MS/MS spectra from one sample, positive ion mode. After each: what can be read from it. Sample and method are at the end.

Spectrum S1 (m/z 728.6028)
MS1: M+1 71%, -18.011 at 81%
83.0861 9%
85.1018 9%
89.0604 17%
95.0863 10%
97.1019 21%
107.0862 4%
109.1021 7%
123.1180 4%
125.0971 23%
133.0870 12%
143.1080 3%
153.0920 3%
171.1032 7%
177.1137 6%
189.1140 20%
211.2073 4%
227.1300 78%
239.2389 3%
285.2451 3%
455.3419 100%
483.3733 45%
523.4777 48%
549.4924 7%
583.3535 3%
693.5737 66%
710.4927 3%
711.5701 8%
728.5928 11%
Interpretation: Fragments with one fitting formula: 89.0604 C4H9O2+, 85.1018 C6H13+, 83.0861 C6H11+. Observed at 507 s. CE 35.

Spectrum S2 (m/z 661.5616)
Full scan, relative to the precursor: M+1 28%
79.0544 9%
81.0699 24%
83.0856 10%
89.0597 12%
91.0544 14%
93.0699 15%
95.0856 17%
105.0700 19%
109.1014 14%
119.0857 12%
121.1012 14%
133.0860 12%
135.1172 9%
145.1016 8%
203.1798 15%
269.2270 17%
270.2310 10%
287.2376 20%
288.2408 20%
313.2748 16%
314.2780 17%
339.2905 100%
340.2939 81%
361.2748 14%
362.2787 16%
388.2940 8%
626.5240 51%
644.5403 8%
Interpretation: Best ion formula, uncertain: C41H74NO5+. Observed at 504 s. CE 35.

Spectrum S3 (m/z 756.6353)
87.0442 35% "C4H7O2+"
89.0598 92%
95.0855 26% "C7H11+"
97.1012 23% "C7H13+"
109.1012 20% "C8H13+"
117.0913 23% "C6H13O2+"
133.0861 100%
134.0894 24%
177.1125 51%
227.1283 50% "C12H19O4+"
228.1312 31%
313.2759 27% "C22H35N+•"
339.2905 22% "C21H39O3+"
369.3537 51%
425.3629 37% "C26H49O4+"
456.3400 26%
482.3554 25%
483.3709 36%
486.9417 18%
498.0997 18%
510.3884 40%
511.3970 50%
523.4724 43% "C33H63O4+"
549.4899 49% "C35H65O4+"
550.4907 27%
551.4989 74%
577.5157 26%
721.5937 60%
Interpretation: Best ion formula, uncertain: C44H86NO8+. A better scan would help confirm this. The spectrum may be mixed. Observed at 502 s. CE 35.

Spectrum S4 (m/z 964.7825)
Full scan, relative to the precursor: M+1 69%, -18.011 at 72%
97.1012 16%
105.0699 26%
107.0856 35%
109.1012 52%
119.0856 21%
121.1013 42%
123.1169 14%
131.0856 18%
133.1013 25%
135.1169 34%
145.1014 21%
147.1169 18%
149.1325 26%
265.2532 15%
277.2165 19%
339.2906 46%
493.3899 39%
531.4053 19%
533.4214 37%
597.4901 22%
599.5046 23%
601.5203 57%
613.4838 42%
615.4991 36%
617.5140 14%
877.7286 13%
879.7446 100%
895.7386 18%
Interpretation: Fragments with one fitting formula: 149.1325 C11H17+, 147.1169 C11H15+, 145.1014 C11H13+, 135.1169 C10H15+, 131.0856 C10H11+, 123.1169 C9H15+, 121.1013 C9H13+, 119.0856 C9H11+, 109.1012 C8H13+, 107.0856 C8H11+, 105.0699 C8H9+, 97.1012 C7H13+. Observed at 502 s. CE 35.

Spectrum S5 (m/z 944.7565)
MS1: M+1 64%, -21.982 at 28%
95.0492 6% "C6H7O+"
95.0856 9% "C7H11+"
105.0699 7% "C8H9+"
107.0856 7% "C8H11+"
109.1012 8% "C8H13+"
121.1012 9% "C9H13+"
133.1012 6%
135.1170 9% "C10H15+"
147.1171 7% "C11H15+"
151.1119 11% "C10H15O+"
161.1327 8% "C12H17+"
179.1433 11% "C12H19O+"
259.2063 7% "C18H27O+"
261.2220 12% "C18H29O+"
262.2533 8% "C18H32N+"
264.2690 6% "C18H34N+"
277.2169 91% "C18H29O2+"
339.2907 8% "C21H39O3+"
351.2542 13% "C21H35O4+"
599.5048 30% "C39H67O4+"
601.5211 10% "C39H69O4+"
602.5887 8% "C40H76NO2+"
611.4684 46% "C39H63O5+"
615.5000 100% "C39H67O5+"
627.4640 37% "C39H63O6+"
629.4796 12% "C39H65O6+"
893.7273 6%
926.7126 6%
Interpretation: C57H102NO9+; most likely C57H98O9 as [M+NH4]+. No structure assigned. Observed at 499 s. CE 35.

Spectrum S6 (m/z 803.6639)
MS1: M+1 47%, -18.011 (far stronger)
125.0000 6% "C2H6O4P+"
184.0737 100% "C5H15NO4P+"
803.6666 2% "precursor"
Interpretation: Best ion formula, uncertain: C45H92N2O7P+. Observed at 500 s. CE 35.

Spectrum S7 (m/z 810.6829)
91.0544 5% "C7H7+"
93.0700 6% "C7H9+"
95.0859 6% "C7H11+"
97.1013 5% "C7H13+"
100.9011 5%
109.1010 11% "C8H13+"
128.8552 6%
135.0806 13% "C9H11O+"
139.9336 6%
142.1549 6%
184.0736 20% "C9H12O4+•"
199.0963 7% "C10H15O4+"
233.0211 7%
240.0969 8%
289.0123 8%
357.9723 8%
439.2839 10% "C28H39O4+"
470.7552 8%
488.4760 9%
488.6780 9%
511.3625 34% "C29H51O7+"
537.3799 100%
551.5051 13% "C35H67O4+"
562.8713 8%
577.5180 23% "C37H69O4+"
603.5334 11% "C39H71O4+"
Interpretation: Best ion formula, uncertain: C48H92NO8+. A better scan would help confirm this. The spectrum may be mixed. Observed at 503 s. CE 35.

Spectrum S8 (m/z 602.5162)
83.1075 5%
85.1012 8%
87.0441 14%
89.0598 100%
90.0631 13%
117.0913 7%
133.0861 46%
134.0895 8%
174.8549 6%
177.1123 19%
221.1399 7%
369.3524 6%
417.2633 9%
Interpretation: Fragments with one fitting formula: 117.0913 C6H13O2+, 89.0598 C4H9O2+, 87.0441 C4H7O2+, 85.1012 C6H13+. The spectrum may be mixed. Observed at 502 s. CE 35.

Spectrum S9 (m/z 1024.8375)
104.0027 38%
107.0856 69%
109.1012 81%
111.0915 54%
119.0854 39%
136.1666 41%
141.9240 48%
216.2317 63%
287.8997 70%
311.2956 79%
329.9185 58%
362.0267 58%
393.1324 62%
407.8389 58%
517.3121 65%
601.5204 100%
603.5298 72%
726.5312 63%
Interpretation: Best ion formula, uncertain: C67H110NO6+. A better scan would help confirm this. Observed at 504 s. CE 35.

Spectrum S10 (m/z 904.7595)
93.0698 7% "C7H9+"
95.0854 11% "C7H11+"
107.0856 7% "C8H11+"
109.1012 8% "C8H13+"
119.0855 6% "C9H11+"
121.1014 6% "C9H13+"
133.0859 16%
135.1170 6% "C10H15+"
147.1169 5% "C11H15+"
177.1121 10%
227.2010 7% "C14H27O2+"
277.2165 11% "C18H29O2+"
313.2743 7% "C19H37O3+"
521.4359 8%
569.3853 6%
573.4885 11% "C37H65O4+"
574.4911 4%
575.5021 7% "C37H67O4+"
585.4505 5%
587.4704 10%
589.4833 21% "C37H65O5+"
590.4857 4%
591.4925 4%
595.4737 24%
613.4821 17%
615.4990 6% "C39H67O5+"
851.7131 100% "C55H95O6+ (loss of 2 H2O + NH3)"
887.6671 7%
Interpretation: Best ion formula, uncertain: C55H102NO8+. The spectrum may be mixed. Observed at 500 s. CE 35.

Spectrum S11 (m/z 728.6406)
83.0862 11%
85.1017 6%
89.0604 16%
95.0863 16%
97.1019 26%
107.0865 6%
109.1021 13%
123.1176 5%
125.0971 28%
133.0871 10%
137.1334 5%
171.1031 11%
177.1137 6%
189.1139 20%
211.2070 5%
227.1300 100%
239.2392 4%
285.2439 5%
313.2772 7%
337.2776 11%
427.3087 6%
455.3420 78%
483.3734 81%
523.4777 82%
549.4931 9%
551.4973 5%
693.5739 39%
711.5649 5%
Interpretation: Fragments with one fitting formula: 89.0604 C4H9O2+, 85.1017 C6H13+, 83.0862 C6H11+. Observed at 502 s. CE 35.

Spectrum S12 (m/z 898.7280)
93.0700 33% "C7H9+"
93.9843 16%
95.0491 16% "C6H7O+"
95.0855 66% "C7H11+"
97.1011 40% "C7H13+"
109.1011 75% "C8H13+"
121.1012 27% "C9H13+"
123.1169 31% "C9H15+"
150.9982 20%
170.1043 20%
212.7967 22%
277.2149 52%
339.2886 33% "C21H39O3+"
423.9347 25%
467.3744 100% "C28H51O5+"
473.3623 36% "C30H49O4+"
491.3716 29% "C30H51O5+"
505.3536 73%
507.4061 38% "C31H55O5+"
573.4882 36% "C37H65O4+"
575.5005 37%
577.5219 36%
589.4830 40% "C37H65O5+"
Interpretation: Best ion formula, uncertain: C52H101NO8P+. Class: Glycerophospholipids. Observed at 503 s. CE 35.

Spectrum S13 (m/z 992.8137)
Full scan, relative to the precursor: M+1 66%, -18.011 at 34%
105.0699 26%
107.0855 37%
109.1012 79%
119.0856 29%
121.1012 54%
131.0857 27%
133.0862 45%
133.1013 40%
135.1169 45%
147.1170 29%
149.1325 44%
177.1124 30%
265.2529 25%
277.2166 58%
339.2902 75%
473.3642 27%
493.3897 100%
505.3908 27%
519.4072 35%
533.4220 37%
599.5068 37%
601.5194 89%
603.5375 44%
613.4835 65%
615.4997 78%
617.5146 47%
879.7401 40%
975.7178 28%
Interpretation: Fragments with one fitting formula: 149.1325 C11H17+, 147.1170 C11H15+, 135.1169 C10H15+, 131.0857 C10H11+, 121.1012 C9H13+, 119.0856 C9H11+, 109.1012 C8H13+, 107.0855 C8H11+, 105.0699 C8H9+. Observed at 506 s. CE 35.

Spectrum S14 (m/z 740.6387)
83.0855 17% "C6H11+"
85.1012 5% "C6H13+"
93.0699 4% "C7H9+"
95.0856 13% "C7H11+"
109.1012 10% "C8H13+"
111.0805 10% "C7H11O+"
135.1171 6% "C10H15+"
139.0755 7% "C8H11O2+"
149.1324 6% "C11H17+"
157.0861 14% "C8H13O3+"
175.0967 19% "C8H15O4+"
213.1125 100% "C11H17O4+"
214.8749 4%
239.1285 5% "C13H19O4+"
313.2739 8% "C19H37O3+"
367.3373 8% "C27H43+"
369.3532 9% "C27H45+"
441.3223 35% "C25H45O6+"
449.3272 23%
467.3383 90%
469.3540 34% "C27H49O6+"
477.3591 18%
495.3698 39%
506.9097 4%
549.4891 73% "C35H65O4+"
575.5063 6%
589.3317 4%
705.5684 81%
Interpretation: Ion formula C44H86NO7+; adduct and structure open. A better scan would help confirm this. The spectrum may be mixed. Observed at 501 s. CE 35.

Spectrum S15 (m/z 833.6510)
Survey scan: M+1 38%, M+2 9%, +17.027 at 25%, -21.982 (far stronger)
89.0597 14%
95.0855 5% "C7H11+"
109.1015 2%
131.0704 2%
133.0860 15%
146.9819 13% "C2H5NaO4P+"
175.0966 2%
177.1122 7%
184.0734 3%
315.2896 3%
339.2903 3%
535.3633 4%
561.3760 2%
577.5198 7%
603.5339 6%
611.5966 6%
635.3895 5%
650.5874 13%
651.5901 100%
699.6628 2%
774.5751 5% "C44H82NNaO6P+ (loss of C3H9N)"
775.5825 98% "C44H83NNaO6P+•"
779.8267 2%
817.5936 3%
Interpretation: Ion formula C47H91N2NaO6P+; adduct and structure open. Class: Sphingolipids. Observed at 501 s. CE 35.

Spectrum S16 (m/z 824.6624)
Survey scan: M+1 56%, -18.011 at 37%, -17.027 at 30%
93.0697 7% "C7H9+"
95.0853 10% "C7H11+"
97.1010 4% "C7H13+"
107.0854 5% "C8H11+"
109.1010 11% "C8H13+"
121.1010 21% "C9H13+"
123.1167 5% "C9H15+"
131.0854 9% "C10H11+"
135.1166 5% "C10H15+"
139.1118 3%
149.0959 10% "C10H13O+"
167.1065 14% "C10H15O2+"
195.1013 5% "C11H15O3+"
239.2372 3%
265.2527 7% "C18H33O+"
269.1387 7% "C14H21O5+"
313.2740 14% "C19H37O3+"
339.2904 17% "C21H39O3+"
479.3734 3%
495.4042 6% "C30H55O5+"
507.3692 8% "C30H51O6+"
525.3796 95% "C30H53O7+"
533.3843 6%
551.3954 86% "C32H55O7+"
577.5201 100% "C37H69O4+"
603.5355 16% "C39H71O4+"
789.6241 4% "C48H85O8+ (loss of H2O + NH3)"
807.6411 5%
Interpretation: Best ion formula, uncertain: C48H90NO9+. Observed at 503 s. CE 35.

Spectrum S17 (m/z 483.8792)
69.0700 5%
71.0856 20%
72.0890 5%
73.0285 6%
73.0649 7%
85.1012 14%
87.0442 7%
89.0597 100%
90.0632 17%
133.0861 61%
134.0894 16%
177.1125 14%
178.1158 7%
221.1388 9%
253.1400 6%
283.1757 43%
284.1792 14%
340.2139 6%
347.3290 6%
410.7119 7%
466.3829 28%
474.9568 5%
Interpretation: Fragments with one fitting formula: 89.0597 C4H9O2+, 87.0442 C4H7O2+, 85.1012 C6H13+, 73.0649 C4H9O+, 73.0285 C3H5O2+, 71.0856 C5H11+, 69.0700 C5H9+. The spectrum may be mixed. Observed at 506 s. CE 35.

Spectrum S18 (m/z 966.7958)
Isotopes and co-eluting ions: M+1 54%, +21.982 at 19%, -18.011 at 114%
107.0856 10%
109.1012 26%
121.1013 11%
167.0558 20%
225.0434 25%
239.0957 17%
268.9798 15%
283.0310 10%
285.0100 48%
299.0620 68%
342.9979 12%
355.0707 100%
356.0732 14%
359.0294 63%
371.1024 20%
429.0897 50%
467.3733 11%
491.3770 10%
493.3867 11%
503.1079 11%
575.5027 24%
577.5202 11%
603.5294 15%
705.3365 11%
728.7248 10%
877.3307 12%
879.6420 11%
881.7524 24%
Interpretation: Fragments with one fitting formula: 121.1013 C9H13+, 109.1012 C8H13+, 107.0856 C8H11+. Observed at 507 s. CE 35.

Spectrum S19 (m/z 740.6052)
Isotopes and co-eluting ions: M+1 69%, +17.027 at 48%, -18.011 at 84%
83.0855 15% "C6H11+"
85.1013 5% "C6H13+"
93.0699 6% "C7H9+"
95.0856 13% "C7H11+"
109.1013 7% "C8H13+"
111.0806 8% "C7H11O+"
121.1013 10% "C9H13+"
123.1167 3%
137.1087 4%
157.0862 9% "C8H13O3+"
175.0966 17% "C8H15O4+"
197.0964 4%
213.1125 100% "C11H17O4+"
272.9208 4%
313.2745 5% "C19H37O3+"
367.3372 12% "C27H43+"
369.3543 13%
400.2506 6%
441.3223 34% "C25H45O6+"
449.3276 22%
467.3381 97% "C27H47O6+"
467.3733 7% "C28H51O5+"
469.3538 42% "C27H49O6+"
477.3588 15%
495.3697 48% "C29H51O6+"
549.4888 72% "C35H65O4+"
577.5156 13%
705.5687 79% "C43H77O7+ (loss of H2O + NH3)"
Interpretation: Best ion formula, uncertain: C43H82NO8+. Observed at 503 s. CE 35.

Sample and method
Sample origin: Homo sapiens
MS platform: Obitrap ID-X Tribrid
Study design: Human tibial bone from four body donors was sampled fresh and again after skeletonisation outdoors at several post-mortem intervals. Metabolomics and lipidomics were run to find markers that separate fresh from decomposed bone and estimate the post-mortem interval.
Decomposition stage: Fresh
Time: 2-10 days (fresh, pre-placement)
Material: tibial bone
Method: reversed-phase C18, positive ESI, lipidomics
Clinical group: deceased body donor
Study: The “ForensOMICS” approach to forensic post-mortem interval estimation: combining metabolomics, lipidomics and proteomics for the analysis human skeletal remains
